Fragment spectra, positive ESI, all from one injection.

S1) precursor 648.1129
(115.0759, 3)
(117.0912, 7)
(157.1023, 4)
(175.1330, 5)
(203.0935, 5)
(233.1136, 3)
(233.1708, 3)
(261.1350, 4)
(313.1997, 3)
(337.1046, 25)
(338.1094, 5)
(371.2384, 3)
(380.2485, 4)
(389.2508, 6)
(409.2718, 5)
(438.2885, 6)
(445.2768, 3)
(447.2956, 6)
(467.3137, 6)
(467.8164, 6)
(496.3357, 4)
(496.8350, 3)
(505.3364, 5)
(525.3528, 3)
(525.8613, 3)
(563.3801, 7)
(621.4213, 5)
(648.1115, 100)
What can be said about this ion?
Small ions: 117.0912 C6H13O2+, 115.0759 C6H11O2+. Retention 10.8 min.

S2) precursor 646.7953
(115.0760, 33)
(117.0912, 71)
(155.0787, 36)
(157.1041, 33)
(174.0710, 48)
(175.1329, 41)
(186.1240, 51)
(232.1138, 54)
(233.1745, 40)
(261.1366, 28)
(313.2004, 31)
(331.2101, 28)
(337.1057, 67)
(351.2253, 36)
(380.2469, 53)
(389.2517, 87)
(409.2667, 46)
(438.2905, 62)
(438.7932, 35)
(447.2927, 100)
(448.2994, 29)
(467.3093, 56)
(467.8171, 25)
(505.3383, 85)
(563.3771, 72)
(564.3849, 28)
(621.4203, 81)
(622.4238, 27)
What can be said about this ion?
Small ions: 117.0912 C6H13O2+. Retention 10.9 min.

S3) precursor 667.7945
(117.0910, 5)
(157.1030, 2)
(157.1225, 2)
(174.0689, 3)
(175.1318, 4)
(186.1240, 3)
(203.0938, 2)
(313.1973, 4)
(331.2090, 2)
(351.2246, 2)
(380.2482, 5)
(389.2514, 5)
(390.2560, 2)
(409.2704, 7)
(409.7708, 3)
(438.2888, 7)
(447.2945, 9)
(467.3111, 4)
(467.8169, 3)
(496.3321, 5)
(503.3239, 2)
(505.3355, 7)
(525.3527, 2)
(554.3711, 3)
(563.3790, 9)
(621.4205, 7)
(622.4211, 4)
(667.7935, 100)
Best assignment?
Small ions: 157.1225 C9H17O2+, 117.0910 C6H13O2+. Retention 11.1 min.

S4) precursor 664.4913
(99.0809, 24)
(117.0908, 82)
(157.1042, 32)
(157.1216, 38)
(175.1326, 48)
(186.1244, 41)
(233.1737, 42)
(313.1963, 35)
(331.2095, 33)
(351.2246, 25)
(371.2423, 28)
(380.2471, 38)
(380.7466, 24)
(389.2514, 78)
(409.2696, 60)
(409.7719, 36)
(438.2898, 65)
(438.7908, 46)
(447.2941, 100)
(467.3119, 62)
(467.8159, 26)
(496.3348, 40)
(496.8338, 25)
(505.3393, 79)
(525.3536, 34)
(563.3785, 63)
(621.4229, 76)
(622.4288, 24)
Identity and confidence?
Small ions: 117.0908 C6H13O2+, 99.0809 C6H11O+. Retention 11.2 min.

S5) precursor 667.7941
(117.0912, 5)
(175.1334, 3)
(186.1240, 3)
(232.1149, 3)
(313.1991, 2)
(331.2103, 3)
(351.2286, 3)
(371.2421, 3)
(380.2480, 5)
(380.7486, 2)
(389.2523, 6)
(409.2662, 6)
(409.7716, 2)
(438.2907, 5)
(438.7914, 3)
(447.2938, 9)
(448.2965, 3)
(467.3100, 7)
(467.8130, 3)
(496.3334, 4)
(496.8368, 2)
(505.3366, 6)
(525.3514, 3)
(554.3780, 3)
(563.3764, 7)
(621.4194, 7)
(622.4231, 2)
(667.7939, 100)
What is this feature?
Small ions: 117.0912 C6H13O2+. Retention 11.2 min.

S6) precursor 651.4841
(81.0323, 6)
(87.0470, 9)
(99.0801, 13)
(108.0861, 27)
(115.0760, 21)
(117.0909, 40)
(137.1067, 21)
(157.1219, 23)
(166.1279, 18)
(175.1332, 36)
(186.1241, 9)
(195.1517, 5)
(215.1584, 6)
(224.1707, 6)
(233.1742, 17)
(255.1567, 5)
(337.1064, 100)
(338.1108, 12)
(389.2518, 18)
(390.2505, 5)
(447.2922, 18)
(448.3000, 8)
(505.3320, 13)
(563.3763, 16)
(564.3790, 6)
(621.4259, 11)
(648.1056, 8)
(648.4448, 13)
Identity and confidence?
Small ions: 157.1219 C9H17O2+, 137.1067 C8H13N2+, 117.0909 C6H13O2+. Retention 11.2 min.

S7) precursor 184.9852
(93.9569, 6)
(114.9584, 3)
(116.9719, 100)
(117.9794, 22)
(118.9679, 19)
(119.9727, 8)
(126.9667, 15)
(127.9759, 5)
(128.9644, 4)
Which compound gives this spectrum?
Likely inorganic or metal-containing ion. Retention 11.3 min.

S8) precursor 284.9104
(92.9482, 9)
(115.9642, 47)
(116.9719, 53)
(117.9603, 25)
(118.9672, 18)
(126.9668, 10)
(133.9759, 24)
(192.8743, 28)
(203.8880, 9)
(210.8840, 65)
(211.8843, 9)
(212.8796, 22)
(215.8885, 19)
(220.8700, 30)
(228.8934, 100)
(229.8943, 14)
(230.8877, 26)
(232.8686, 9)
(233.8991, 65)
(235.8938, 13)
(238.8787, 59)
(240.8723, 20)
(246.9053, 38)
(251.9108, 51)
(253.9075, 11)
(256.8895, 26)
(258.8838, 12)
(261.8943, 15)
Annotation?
Likely inorganic or metal-containing ion. Retention 11.3 min.

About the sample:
Organism or sample type: Homo sapiens
Instrument: maXis
Preparation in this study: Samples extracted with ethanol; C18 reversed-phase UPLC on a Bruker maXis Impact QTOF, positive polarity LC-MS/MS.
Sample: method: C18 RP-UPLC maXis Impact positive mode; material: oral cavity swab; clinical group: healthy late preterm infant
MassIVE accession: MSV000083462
